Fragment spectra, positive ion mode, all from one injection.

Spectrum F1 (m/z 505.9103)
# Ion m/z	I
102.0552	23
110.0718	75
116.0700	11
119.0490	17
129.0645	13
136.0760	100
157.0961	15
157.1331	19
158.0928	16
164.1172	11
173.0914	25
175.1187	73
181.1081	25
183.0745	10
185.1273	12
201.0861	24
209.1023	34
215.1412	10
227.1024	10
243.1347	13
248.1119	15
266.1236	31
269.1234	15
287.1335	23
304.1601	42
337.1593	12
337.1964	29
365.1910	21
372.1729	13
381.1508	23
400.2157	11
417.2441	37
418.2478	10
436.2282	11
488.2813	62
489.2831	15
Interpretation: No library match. Formula: undetermined. By mass alone: 116.0700 C5H10NO2+, 102.0552 C4H8NO2+. Eluted at 2.4 min.

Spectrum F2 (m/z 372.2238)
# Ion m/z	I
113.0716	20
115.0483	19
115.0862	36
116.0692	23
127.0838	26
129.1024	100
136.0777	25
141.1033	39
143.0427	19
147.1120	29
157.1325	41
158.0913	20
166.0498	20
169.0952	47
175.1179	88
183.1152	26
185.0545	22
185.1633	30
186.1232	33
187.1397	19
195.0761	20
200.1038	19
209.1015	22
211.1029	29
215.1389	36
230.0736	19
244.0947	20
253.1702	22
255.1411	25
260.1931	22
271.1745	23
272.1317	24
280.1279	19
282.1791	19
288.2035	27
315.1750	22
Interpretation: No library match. Formula: undetermined. By mass alone: 116.0692 C5H10NO2+, 115.0862 C5H11N2O+, 113.0716 C5H9N2O+. Eluted at 2.4 min.

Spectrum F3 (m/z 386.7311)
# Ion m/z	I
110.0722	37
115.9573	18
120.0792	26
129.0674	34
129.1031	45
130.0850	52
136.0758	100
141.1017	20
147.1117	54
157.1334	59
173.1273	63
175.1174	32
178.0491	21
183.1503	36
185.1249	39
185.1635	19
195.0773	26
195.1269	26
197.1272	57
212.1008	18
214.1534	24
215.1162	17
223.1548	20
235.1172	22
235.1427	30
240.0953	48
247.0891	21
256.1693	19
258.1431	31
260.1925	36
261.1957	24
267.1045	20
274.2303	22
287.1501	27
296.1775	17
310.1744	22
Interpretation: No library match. Formula: undetermined. By mass alone: 147.1117 C6H15N2O2+. Eluted at 2.4 min.

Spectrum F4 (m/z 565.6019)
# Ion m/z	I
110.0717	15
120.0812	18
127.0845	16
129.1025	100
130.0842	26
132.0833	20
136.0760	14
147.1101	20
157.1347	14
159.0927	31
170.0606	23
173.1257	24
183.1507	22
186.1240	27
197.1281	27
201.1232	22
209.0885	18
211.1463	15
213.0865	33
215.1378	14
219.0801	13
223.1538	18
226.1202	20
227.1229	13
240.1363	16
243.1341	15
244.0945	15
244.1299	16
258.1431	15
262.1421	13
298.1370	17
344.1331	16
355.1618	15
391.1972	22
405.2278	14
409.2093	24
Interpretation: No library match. Formula: undetermined. By mass alone: 120.0812 C8H10N+. Eluted at 2.6 min.

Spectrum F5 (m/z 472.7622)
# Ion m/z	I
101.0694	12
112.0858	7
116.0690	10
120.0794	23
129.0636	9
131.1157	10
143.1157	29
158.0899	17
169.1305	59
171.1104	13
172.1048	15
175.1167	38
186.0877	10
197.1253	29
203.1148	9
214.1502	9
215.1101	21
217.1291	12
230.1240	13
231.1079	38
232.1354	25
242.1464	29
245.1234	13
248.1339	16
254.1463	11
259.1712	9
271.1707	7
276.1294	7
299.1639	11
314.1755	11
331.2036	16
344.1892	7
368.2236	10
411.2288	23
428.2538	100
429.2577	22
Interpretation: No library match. Formula: undetermined. By mass alone: 116.0690 C5H10NO2+, 101.0694 C4H9N2O+. Eluted at 2.6 min.

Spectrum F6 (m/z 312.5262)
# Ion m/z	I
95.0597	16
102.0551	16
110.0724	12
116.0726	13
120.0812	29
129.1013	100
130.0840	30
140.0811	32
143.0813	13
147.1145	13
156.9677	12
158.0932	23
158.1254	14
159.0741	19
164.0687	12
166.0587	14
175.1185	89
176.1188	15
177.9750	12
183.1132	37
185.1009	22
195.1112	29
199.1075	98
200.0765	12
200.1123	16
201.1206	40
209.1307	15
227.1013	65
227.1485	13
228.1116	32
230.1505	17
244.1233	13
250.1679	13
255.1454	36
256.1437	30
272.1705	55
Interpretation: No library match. Formula: undetermined. By mass alone: 102.0551 C4H8NO2+. Eluted at 2.3 min.

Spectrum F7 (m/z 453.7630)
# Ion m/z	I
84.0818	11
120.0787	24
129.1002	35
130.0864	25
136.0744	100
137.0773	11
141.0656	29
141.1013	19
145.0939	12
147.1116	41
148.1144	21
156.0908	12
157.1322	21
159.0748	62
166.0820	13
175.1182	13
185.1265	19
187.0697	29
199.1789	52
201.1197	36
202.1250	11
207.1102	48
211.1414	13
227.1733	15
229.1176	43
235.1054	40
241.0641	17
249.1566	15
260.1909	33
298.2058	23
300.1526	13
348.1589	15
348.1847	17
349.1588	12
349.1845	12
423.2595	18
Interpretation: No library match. Formula: undetermined. By mass alone: 147.1116 C6H15N2O2+, 84.0818 C5H10N+. Eluted at 2.8 min.

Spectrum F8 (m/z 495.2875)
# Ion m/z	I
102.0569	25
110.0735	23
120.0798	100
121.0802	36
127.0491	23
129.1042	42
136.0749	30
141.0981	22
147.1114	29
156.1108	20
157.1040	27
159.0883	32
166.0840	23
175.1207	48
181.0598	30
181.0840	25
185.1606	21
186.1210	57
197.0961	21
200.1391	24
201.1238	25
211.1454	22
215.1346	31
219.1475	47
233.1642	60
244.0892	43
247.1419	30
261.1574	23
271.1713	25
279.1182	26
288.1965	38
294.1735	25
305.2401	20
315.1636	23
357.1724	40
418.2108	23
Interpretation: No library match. Formula: undetermined. By mass alone: 147.1114 C6H15N2O2+. Eluted at 2.8 min.

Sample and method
Sample origin: Homo sapiens
Acquired on: maXis
Study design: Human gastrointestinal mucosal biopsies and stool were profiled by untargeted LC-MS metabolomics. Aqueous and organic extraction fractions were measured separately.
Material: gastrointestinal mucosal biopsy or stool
Method: organic extract, maXis
Title: Human dataset
